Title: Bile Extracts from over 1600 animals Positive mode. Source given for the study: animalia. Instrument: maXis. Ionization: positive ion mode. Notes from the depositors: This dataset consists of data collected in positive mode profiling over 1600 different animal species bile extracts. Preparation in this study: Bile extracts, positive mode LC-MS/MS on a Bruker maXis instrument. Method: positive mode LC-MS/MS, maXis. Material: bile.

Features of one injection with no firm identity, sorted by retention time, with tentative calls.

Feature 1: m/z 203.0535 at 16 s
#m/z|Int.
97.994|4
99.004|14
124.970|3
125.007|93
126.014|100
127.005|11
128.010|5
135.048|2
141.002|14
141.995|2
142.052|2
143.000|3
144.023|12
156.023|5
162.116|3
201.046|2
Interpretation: Neutral losses: C6H6 to 125.007. Candidate ion formulas, none certain: C8H11O6+, score 0.38.

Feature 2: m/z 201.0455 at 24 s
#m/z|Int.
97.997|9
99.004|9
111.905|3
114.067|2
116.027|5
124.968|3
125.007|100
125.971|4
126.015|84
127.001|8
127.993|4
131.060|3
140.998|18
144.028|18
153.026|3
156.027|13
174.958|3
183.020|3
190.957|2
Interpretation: Ion C6H9N4O2S+, likely [M+H]+ of C6H8N4O2S; structure open. Some main peaks are unassigned, so the spectrum may be mixed.

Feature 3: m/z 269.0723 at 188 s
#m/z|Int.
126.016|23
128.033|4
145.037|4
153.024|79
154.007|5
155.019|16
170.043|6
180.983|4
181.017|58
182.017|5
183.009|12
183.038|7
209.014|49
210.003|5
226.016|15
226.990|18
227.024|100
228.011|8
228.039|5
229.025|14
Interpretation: Neutral losses: C3H6 to 227.024.
